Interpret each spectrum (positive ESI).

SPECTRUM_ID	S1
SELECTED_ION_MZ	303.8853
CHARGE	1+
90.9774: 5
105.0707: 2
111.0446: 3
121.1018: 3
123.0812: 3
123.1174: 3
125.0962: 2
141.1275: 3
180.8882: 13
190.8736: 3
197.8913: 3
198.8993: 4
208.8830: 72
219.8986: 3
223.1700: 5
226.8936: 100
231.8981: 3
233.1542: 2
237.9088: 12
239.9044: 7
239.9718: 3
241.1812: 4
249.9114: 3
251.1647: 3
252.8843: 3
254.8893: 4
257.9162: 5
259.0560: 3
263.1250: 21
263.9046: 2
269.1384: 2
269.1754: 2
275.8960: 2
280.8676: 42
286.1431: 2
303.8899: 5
Reads as inorganic or metal-containing ion. Retention 266 s.

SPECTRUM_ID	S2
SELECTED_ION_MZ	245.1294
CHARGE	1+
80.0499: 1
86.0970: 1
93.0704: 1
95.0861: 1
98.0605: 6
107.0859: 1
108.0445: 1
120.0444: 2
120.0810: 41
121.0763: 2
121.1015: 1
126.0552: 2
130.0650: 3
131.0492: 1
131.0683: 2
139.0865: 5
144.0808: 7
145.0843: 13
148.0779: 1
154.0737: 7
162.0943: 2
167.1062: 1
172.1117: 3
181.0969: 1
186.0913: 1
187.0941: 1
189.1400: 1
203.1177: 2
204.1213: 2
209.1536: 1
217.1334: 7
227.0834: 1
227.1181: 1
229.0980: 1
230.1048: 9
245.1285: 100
Losses from the precursor: CO to 217.1334. [M+H]+ of C14H16N2O2; probably cyclo(L-Phe-D-Pro), O=C1NC(Cc2ccccc2)C(=O)N2CCCC12 or a near isomer. Likely class: Carboxylic acids and derivatives. Retention 260 s.
Structure candidates for C14H16N2O2 [M+H]+, most likely first: cyclo(L-Phe-D-Pro), O=C1NC(Cc2ccccc2)C(=O)N2CCCC12, p=0.73; not listed, p=0.27

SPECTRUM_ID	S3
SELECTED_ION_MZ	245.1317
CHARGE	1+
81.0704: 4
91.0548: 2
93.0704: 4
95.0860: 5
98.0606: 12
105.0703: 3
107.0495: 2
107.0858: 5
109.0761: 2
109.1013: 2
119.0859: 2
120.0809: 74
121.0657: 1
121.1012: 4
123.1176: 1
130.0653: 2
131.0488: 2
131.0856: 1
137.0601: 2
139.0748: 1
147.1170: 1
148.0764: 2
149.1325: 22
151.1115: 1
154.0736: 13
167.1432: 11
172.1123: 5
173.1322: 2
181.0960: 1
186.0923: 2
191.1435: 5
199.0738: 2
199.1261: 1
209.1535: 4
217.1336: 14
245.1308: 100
By mass alone: 167.1432 C11H19O+, 149.1325 C11H17+, 107.0858 C8H11+, 98.0606 C5H8NO+, 95.0860 C7H11+, 93.0704 C7H9+. Ranked ion formulas (unconfirmed): C11H21N2O2S+ (score 0.77, explains 78%). Retention 269 s.

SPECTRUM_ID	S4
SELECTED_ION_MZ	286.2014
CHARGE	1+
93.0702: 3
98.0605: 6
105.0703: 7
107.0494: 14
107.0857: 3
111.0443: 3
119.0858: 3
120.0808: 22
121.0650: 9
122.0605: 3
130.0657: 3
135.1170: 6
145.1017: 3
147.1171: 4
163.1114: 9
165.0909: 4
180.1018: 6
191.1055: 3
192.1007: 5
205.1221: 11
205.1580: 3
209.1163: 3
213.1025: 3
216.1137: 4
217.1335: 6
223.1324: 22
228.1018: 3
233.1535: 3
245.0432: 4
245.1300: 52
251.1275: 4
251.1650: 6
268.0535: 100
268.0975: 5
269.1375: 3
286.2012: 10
Assigned ions: 223.1324 C13H19O3+, 205.1221 C13H17O2+, 120.0808 C8H10N+, 107.0494 C7H7O+. Ion formula probably C15H28NO4+. Retention 273 s.

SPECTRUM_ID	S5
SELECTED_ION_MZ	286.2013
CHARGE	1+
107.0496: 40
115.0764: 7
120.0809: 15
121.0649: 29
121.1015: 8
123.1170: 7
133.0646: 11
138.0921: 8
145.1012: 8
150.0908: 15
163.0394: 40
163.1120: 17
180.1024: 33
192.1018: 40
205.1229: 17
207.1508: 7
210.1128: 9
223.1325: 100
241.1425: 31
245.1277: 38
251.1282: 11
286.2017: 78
Losses from the precursor: C2H7N to 241.1425. Ion formula probably C15H28NO4+. Retention 262 s.

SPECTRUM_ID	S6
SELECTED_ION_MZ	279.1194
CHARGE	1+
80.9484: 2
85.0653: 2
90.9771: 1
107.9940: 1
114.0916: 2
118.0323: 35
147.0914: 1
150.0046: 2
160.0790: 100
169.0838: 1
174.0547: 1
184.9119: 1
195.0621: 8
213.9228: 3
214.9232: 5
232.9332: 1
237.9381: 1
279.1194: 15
Likely formula C11H22N2O2S2 ([M+H]+, ion C11H23N2O2S2+). Retention 252 s.
Structure candidates for C11H22N2O2S2 [M+H]+, most likely first: CC(=O)NCCSSCCNC(=O)CC(C)C (in silico), p=0.14; CCCCC(=O)NCCSSCCNC(C)=O (in silico), p=0.07; not listed, p=0.79

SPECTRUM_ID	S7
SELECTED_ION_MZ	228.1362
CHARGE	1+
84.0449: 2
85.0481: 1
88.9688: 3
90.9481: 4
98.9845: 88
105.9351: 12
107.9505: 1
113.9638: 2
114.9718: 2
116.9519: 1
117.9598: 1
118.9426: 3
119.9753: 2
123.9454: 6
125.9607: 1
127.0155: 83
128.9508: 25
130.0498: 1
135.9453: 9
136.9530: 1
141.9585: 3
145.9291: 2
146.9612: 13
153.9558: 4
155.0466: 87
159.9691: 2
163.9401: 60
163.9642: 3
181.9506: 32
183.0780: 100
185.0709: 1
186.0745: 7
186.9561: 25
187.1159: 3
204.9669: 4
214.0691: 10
Losses from the precursor: C2H7N to 183.0780. Ion formula probably C8H23NO4P+. This spectrum alone may not be enough to confirm it. Retention 247 s.
Structure candidates for C8H19O4P [M+NH4]+, most likely first: butyl diethyl phosphate, CCCCOP(=O)(OCC)OCC, p=0.29; not listed, p=0.71

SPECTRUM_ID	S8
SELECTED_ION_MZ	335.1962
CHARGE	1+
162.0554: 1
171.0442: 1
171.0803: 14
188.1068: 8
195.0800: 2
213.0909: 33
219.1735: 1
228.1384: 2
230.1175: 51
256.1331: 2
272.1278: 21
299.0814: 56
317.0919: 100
Ion formula probably C18H27N2O4+. Some main peaks are unassigned, so the spectrum may be mixed. Retention 267 s.

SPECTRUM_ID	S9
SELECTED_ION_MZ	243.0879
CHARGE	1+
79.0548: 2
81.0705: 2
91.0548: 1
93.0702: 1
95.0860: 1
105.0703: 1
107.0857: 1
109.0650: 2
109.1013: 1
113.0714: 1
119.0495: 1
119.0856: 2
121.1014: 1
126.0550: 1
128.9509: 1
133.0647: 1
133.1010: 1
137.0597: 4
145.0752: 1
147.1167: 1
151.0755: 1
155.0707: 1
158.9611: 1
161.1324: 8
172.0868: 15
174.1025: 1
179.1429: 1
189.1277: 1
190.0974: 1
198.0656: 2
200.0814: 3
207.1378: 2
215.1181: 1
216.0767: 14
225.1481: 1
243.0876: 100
Losses from the precursor: HCN to 216.0767, HNCO to 200.0814, CH3NO to 198.0656. Assigned ions: 216.0767 C11H10N3O2+, 172.0868 C10H10N3+. Likely lumichrome, Cc1cc2nc3[nH]c(=O)[nH]c(=O)c3nc2cc1C (C12H10N4O2, [M+H]+). Likely class: Pteridines and derivatives. Retention 251 s.
Structure candidates for C12H10N4O2 [M+H]+, most likely first: lumichrome, Cc1cc2nc3[nH]c(=O)[nH]c(=O)c3nc2cc1C, p=0.82; 8,9-dimethyl-1H-pyrimido[5,4-c]cinnoline-2,4-dione, Cc1cc2nnc3c(=O)[nH]c(=O)[nH]c3c2cc1C, p=0.03; not listed, p=0.15

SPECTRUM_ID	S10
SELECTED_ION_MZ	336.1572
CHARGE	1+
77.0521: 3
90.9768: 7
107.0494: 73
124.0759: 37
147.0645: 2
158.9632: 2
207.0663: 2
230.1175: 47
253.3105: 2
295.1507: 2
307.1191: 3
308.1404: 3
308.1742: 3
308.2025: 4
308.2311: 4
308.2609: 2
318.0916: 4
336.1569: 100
By mass alone: 124.0759 C7H10NO+, 107.0494 C7H7O+. Ranked ion formulas (unconfirmed): C14H27NO6P+ (score 0.52, explains 61%). The first would be C14H26NO6P as [M+H]+. Retention 256 s.

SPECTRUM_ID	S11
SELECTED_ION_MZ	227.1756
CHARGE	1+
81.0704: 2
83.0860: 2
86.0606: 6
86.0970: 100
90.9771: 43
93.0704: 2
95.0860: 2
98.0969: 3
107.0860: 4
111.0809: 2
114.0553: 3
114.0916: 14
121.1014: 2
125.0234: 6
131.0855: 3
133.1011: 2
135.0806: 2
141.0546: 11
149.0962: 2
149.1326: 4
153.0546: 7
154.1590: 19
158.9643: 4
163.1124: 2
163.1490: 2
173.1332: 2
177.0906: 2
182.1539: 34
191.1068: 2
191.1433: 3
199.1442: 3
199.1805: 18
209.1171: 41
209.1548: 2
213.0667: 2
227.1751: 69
Losses from the precursor: CO to 199.1805, CH3NO to 182.1539. Likely formula C12H22N2O2 ([M+H]+, ion C12H23N2O2+). Likely class: Carboxylic acids and derivatives. Retention 264 s.
Structure candidates for C12H22N2O2 [M+H]+, most likely first: Cyclo(L-leucyl-leucyl), CC(C)CC1NC(=O)C(CC(C)C)NC1=O, p=0.44; Cyclo-(Leu-Ile), CCC(C)C1N=C(O)C(CC(C)C)N=C1O, p=0.10; cyclo(L-isoleucyl-isoleucyl), CCC(C)C1NC(=O)C(C(C)CC)NC1=O, p=0.06; not listed, p=0.40

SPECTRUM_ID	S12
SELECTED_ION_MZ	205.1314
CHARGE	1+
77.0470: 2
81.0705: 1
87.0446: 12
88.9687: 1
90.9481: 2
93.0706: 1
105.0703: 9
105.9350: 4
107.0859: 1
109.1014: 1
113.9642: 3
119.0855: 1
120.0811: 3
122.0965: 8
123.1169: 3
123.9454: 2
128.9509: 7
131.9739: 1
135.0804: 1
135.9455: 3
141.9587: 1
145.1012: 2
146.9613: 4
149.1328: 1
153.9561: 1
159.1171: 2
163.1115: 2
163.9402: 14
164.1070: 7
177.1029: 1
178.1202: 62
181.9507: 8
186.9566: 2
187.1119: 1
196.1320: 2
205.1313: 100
Reads as inorganic or metal-containing ion. This scan alone may not settle the call. Retention 268 s.

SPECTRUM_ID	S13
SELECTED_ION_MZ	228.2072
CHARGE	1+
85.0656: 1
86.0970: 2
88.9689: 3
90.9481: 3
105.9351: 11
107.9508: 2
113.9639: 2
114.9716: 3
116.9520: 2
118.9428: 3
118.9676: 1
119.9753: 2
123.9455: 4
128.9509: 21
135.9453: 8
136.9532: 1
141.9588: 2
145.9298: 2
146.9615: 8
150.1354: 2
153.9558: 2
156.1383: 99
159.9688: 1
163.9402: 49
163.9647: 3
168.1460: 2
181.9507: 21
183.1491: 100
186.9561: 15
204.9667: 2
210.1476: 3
Reads as inorganic or metal-containing ion. This scan alone may not settle the call. Retention 268 s.

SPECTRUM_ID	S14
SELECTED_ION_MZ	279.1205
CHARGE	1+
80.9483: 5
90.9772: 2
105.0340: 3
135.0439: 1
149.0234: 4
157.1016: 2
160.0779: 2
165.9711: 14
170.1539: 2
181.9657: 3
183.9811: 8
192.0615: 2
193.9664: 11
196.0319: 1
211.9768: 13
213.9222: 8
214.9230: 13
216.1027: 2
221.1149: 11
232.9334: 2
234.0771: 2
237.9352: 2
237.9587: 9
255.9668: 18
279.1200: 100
Composition C13H20NaO5+; not identified further. This ion alone may not settle the call. Retention 270 s.

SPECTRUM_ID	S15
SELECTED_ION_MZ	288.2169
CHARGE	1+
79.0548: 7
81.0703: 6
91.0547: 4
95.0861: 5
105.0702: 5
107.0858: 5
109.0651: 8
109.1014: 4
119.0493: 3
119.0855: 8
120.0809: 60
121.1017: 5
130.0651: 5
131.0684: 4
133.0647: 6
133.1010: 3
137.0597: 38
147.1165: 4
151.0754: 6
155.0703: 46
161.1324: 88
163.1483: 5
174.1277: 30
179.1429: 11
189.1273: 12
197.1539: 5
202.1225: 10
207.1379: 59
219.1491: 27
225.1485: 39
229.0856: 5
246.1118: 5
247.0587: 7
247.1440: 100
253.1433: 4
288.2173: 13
Composition C15H30NO4+; not identified further. Retention 248 s.

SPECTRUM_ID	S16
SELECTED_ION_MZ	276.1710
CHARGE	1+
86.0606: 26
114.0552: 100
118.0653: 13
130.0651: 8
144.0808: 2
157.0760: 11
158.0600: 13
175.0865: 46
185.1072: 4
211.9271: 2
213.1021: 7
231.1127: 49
Losses from the precursor: C2H7N to 231.1127. Fragment formulas: 231.1127 C13H15N2O2+, 175.0865 C10H11N2O+, 114.0552 C5H8NO2+, 86.0606 C4H8NO+. Ion formula probably C15H22N3O2+. Retention 252 s.

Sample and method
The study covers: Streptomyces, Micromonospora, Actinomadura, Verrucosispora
Mass spectrometer: Q Exactive
Study design: Marine actinomycete strains isolated from sediments were cultured under identical conditions and their ethyl acetate crude extracts profiled by untargeted LC-MS/MS. The study compares metabolite profiles across strains and genera to assess the influence of taxonomy.
Preparation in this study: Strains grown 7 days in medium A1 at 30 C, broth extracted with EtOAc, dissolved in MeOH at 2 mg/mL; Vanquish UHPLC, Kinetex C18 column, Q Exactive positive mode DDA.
Material: bacterial culture crude extract
Time: 7 days
Medium: medium A1
Extract: ethyl acetate
Strain: PTE-049
Method: Q Exactive, C18, positive mode
Project: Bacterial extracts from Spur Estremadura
